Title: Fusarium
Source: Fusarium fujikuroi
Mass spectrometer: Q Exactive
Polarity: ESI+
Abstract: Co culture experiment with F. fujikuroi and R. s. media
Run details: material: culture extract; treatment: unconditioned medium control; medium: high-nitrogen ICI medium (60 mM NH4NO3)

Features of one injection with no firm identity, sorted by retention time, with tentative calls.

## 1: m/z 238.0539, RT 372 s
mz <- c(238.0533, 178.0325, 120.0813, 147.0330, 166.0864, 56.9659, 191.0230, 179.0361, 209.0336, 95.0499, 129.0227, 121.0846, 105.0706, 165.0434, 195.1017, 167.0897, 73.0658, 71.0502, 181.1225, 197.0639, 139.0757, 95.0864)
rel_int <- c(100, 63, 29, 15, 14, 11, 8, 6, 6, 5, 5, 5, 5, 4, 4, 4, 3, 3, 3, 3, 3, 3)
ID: Precursor loses C2H4O2 to 178.0325. Low-mass fragments fit 120.0813 C8H10N+, 105.0706 C8H9+, 95.0499 C6H7O+, 73.0658 C4H9O+. Often a marker: 120.0813 (phenylalanine immonium); isomers are possible. Tentative formulas, best first: C11H12NO3S+ (52% of fragment height).

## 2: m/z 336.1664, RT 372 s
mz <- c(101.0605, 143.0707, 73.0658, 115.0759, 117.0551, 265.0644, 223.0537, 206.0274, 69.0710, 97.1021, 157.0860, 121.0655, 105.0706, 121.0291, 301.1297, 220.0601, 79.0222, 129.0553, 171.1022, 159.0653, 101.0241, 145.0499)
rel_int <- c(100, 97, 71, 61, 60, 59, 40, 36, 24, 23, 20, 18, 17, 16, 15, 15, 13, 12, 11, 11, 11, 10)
label <- c("C5H9O2+", NA, "C4H9O+", "C6H11O2+", "C5H9O3+", NA, NA, NA, "C5H9+", "C7H13+", "C8H13O3+", "C8H9O+", "C8H9+", "C7H5O2+", "C14H21O7+ (H2O + NH3 lost)", "C11H10NO4+", NA, "C6H9O3+", "C9H15O3+", "C7H11O4+", "C4H5O3+", "C6H9O4+")
ID: Ion formula probably C14H26NO8+. This spectrum alone may not be enough to confirm it.

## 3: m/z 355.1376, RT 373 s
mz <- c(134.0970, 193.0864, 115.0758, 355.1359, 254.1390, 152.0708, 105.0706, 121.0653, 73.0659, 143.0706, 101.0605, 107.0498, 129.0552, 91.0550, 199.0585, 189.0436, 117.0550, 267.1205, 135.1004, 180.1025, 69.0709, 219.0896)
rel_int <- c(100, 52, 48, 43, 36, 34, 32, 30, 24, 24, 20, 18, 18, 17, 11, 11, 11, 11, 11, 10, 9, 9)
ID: Precursor loses C6H10O5 to 193.0864. Low-mass fragments fit 134.0970 C9H12N+, 129.0552 C6H9O3+, 121.0653 C8H9O+, 117.0550 C5H9O3+, 107.0498 C7H7O+, 105.0706 C8H9+, 101.0605 C5H9O2+, 91.0550 C7H7+, 73.0659 C4H9O+, 69.0709 C5H9+. Often a marker: 91.0550 (benzyl or tropylium); isomers are possible.

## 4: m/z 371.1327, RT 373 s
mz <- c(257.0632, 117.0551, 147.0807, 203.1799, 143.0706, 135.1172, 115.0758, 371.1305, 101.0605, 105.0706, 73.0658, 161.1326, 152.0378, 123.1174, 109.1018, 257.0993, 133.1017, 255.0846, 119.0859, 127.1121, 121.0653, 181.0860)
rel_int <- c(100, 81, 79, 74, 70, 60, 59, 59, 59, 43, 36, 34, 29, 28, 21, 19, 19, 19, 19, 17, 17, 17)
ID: Low-mass fragments fit 161.1326 C12H17+, 135.1172 C10H15+, 133.1017 C10H13+, 123.1174 C9H15+, 121.0653 C8H9O+, 119.0859 C9H11+, 117.0551 C5H9O3+, 109.1018 C8H13+, 105.0706 C8H9+, 101.0605 C5H9O2+, 73.0658 C4H9O+. Tentative formulas, best first: C15H24NaO9+ (96% of fragment height).

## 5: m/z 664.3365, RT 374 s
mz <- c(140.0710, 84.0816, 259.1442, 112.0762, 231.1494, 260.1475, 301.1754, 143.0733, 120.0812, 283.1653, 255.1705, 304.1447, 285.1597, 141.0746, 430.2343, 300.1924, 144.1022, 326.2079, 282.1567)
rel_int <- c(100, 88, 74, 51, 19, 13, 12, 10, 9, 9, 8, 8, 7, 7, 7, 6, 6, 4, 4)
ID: Low-mass fragments fit 120.0812 C8H10N+, 84.0816 C5H10N+. Often a marker: 84.0816 (lysine or pipecolate immonium); isomers are possible.

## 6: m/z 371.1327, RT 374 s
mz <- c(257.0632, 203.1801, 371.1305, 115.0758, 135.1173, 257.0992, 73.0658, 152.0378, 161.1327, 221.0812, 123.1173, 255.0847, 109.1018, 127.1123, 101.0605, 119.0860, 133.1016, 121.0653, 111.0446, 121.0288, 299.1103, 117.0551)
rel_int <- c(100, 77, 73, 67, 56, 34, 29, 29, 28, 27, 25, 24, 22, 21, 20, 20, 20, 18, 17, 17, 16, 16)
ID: Low-mass fragments fit 161.1327 C12H17+, 135.1173 C10H15+, 133.1016 C10H13+, 127.1123 C8H15O+, 123.1173 C9H15+, 119.0860 C9H11+, 117.0551 C5H9O3+, 111.0446 C6H7O2+, 109.1018 C8H13+, 101.0605 C5H9O2+, 73.0658 C4H9O+. Tentative formulas, best first: C15H24NaO9+ (95% of fragment height).

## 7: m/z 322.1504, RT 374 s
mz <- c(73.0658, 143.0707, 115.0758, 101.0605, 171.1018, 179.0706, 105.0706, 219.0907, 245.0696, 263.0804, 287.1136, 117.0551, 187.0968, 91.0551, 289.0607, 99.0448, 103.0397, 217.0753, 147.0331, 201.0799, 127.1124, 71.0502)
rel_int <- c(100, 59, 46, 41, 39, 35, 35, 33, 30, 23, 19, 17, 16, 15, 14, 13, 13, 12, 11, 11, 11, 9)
label <- c("C4H9O+", NA, "C6H11O2+", "C5H9O2+", "C9H15O3+", "C10H11O3+", "C8H9+", "C12H13NO3+•", NA, NA, "C13H19O7+ (H2O + NH3 lost)", "C5H9O3+", "C9H15O4+", "C7H7+", NA, "C5H7O2+", "C4H7O3+", "C12H11NO3+•", NA, "C12H11NO2+•", "C8H15O+", "C4H7O+")
ID: Ion formula probably C13H24NO8+. A better scan would help confirm this.

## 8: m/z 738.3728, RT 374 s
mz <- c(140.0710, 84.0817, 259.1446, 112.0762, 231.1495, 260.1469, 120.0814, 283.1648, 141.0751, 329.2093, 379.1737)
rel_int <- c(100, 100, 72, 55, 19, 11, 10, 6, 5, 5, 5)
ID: Low-mass fragments fit 120.0814 C8H10N+, 112.0762 C6H10NO+, 84.0817 C5H10N+. Often a marker: 84.0817 (lysine or pipecolate immonium); isomers are possible.

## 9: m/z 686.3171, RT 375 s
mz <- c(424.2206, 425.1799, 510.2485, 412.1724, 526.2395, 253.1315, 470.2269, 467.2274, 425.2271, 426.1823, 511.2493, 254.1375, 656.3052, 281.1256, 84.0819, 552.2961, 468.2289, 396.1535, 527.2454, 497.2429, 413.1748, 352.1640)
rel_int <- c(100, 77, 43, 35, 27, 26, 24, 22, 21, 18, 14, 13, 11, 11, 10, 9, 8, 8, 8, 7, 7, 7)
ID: Low-mass fragments fit 84.0819 C5H10N+. Tentative formulas, best first: C36H48NO12+ (92% of fragment height).

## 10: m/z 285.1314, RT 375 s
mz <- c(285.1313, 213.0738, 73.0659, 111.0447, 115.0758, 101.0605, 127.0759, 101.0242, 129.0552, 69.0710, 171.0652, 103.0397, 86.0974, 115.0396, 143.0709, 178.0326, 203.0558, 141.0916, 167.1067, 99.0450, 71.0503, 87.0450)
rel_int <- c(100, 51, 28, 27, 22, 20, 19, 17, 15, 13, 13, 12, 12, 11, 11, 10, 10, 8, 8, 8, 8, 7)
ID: Low-mass fragments fit 129.0552 C6H9O3+, 115.0758 C6H11O2+, 115.0396 C5H7O3+, 103.0397 C4H7O3+, 101.0605 C5H9O2+, 101.0242 C4H5O3+, 99.0450 C5H7O2+, 87.0450 C4H7O2+, 86.0974 C5H12N+, 73.0659 C4H9O+, 71.0503 C4H7O+, 69.0710 C5H9+. Often a marker: 86.0974 (leucine or isoleucine immonium); isomers are possible.

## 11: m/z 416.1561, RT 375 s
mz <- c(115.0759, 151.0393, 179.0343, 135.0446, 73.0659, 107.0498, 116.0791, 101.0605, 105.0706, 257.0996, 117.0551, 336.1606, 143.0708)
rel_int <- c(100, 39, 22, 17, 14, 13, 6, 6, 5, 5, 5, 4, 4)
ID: Low-mass fragments fit 117.0551 C5H9O3+, 115.0759 C6H11O2+, 107.0498 C7H7O+, 105.0706 C8H9+, 101.0605 C5H9O2+, 73.0659 C4H9O+.

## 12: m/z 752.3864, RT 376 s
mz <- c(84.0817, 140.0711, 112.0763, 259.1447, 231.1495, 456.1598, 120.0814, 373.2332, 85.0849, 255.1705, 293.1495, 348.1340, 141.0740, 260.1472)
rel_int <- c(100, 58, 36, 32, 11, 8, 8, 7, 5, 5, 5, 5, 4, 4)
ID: Low-mass fragments fit 120.0814 C8H10N+, 112.0763 C6H10NO+, 84.0817 C5H10N+. Often a marker: 84.0817 (lysine or pipecolate immonium); isomers are possible.

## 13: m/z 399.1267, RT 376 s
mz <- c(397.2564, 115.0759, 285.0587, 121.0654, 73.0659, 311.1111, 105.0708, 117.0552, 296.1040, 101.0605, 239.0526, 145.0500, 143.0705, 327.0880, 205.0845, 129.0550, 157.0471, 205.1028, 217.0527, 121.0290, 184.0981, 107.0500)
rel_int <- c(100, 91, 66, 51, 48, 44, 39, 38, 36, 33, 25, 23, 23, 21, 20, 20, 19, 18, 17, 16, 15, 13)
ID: Low-mass fragments fit 121.0654 C8H9O+, 117.0552 C5H9O3+, 115.0759 C6H11O2+, 107.0500 C7H7O+, 105.0708 C8H9+, 101.0605 C5H9O2+, 73.0659 C4H9O+.

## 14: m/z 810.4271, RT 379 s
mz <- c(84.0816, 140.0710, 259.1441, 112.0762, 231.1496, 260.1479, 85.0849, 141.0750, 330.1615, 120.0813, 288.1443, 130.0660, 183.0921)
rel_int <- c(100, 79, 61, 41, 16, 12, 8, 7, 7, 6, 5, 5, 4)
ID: Low-mass fragments fit 120.0813 C8H10N+, 112.0762 C6H10NO+, 84.0816 C5H10N+. Often a marker: 84.0816 (lysine or pipecolate immonium); isomers are possible.

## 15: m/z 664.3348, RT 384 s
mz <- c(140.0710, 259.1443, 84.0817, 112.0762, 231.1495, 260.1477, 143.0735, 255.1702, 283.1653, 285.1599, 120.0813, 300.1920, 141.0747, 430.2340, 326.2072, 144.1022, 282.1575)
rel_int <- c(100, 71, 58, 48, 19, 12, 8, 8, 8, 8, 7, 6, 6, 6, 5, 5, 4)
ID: Low-mass fragments fit 120.0813 C8H10N+, 112.0762 C6H10NO+, 84.0817 C5H10N+. Often a marker: 84.0817 (lysine or pipecolate immonium); isomers are possible.

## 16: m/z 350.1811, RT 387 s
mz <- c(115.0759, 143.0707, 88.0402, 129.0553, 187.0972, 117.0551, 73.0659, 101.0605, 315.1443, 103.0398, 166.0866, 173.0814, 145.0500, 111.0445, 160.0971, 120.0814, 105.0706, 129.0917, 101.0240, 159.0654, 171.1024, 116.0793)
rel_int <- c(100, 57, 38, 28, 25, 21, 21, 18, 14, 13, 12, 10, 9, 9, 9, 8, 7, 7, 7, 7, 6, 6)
label <- c("C6H11O2+", NA, NA, "C6H9O3+", "C9H15O4+", "C5H9O3+", "C4H9O+", "C5H9O2+", "C15H23O7+ (H2O + NH3 lost)", "C4H7O3+", "C9H12NO2+", "C8H13O4+", "C6H9O4+", "C6H7O2+", "C7H14NO3+", NA, "C8H9+", "C7H13O2+", "C4H5O3+", "C7H11O4+", "C9H15O3+", NA)
ID: Ion formula probably C15H28NO8+.

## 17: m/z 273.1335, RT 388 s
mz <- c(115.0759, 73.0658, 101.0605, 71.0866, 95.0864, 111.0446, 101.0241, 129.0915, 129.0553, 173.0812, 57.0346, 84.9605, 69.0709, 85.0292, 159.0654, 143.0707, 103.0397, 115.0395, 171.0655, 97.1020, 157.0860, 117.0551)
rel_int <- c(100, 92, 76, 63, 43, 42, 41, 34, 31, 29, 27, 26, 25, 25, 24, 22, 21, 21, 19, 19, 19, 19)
label <- c("C6H11O2+", "C4H9O+", "C5H9O2+", "C5H11+", "C7H11+", "C6H7O2+", "C4H5O3+", "C7H13O2+", "C6H9O3+", "C8H13O4+", "C3H5O+", NA, "C5H9+", "C4H5O2+", "C7H11O4+", NA, "C4H7O3+", "C5H7O3+", "C8H11O4+", "C7H13+", "C8H13O3+", "C5H9O3+")
ID: Composition C13H21O6+; not identified further. A better scan would help confirm this.

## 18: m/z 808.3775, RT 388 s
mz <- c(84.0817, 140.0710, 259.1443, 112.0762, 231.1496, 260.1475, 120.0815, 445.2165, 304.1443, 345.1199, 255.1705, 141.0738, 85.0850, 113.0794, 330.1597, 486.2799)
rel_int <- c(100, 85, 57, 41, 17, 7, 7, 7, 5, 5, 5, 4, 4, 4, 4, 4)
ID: Low-mass fragments fit 120.0815 C8H10N+, 112.0762 C6H10NO+, 84.0817 C5H10N+. Often a marker: 84.0817 (lysine or pipecolate immonium); isomers are possible.

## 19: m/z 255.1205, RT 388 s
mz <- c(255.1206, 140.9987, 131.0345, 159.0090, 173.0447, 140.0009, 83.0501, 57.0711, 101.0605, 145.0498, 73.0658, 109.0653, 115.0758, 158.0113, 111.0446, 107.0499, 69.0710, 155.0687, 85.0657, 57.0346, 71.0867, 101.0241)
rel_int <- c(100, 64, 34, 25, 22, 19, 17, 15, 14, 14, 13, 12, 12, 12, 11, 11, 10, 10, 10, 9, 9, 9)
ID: Low-mass fragments fit 101.0605 C5H9O2+, 101.0241 C4H5O3+, 85.0657 C5H9O+, 83.0501 C5H7O+, 73.0658 C4H9O+, 71.0867 C5H11+, 69.0710 C5H9+, 57.0346 C3H5O+.

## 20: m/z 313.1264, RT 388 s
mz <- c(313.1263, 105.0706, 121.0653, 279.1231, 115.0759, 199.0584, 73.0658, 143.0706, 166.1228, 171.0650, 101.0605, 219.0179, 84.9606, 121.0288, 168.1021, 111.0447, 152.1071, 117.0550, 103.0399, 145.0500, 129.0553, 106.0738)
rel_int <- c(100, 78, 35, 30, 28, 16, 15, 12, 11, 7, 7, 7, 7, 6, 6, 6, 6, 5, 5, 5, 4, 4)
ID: Low-mass fragments fit 129.0553 C6H9O3+, 121.0653 C8H9O+, 117.0550 C5H9O3+, 115.0759 C6H11O2+, 111.0447 C6H7O2+, 105.0706 C8H9+, 103.0399 C4H7O3+, 101.0605 C5H9O2+, 73.0658 C4H9O+.

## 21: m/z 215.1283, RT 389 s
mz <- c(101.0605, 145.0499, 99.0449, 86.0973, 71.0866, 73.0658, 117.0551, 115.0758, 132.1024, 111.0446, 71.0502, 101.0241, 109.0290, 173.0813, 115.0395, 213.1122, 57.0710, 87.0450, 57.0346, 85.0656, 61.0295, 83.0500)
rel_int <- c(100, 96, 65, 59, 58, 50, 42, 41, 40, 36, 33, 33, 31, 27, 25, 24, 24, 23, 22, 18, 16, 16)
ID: Precursor loses C3H6 to 173.0813. Low-mass fragments fit 117.0551 C5H9O3+, 115.0395 C5H7O3+, 111.0446 C6H7O2+, 101.0605 C5H9O2+, 101.0241 C4H5O3+, 99.0449 C5H7O2+, 87.0450 C4H7O2+, 86.0973 C5H12N+, 85.0656 C5H9O+, 83.0500 C5H7O+, 73.0658 C4H9O+, 71.0866 C5H11+, 71.0502 C4H7O+, 61.0295 C2H5O2+. Often a marker: 86.0973 (leucine or isoleucine immonium); isomers are possible.

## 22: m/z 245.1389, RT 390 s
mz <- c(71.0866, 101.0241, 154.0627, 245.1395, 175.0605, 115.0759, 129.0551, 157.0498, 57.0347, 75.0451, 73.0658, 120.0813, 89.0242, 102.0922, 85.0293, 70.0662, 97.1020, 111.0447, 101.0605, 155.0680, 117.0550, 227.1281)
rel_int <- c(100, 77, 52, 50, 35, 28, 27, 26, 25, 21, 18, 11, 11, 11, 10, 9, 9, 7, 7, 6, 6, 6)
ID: Low-mass fragments fit 120.0813 C8H10N+, 117.0550 C5H9O3+, 115.0759 C6H11O2+, 111.0447 C6H7O2+, 102.0922 C5H12NO+, 101.0605 C5H9O2+, 101.0241 C4H5O3+, 97.1020 C7H13+, 89.0242 C3H5O3+, 85.0293 C4H5O2+, 75.0451 C3H7O2+, 73.0658 C4H9O+, 71.0866 C5H11+, 70.0662 C4H8N+.
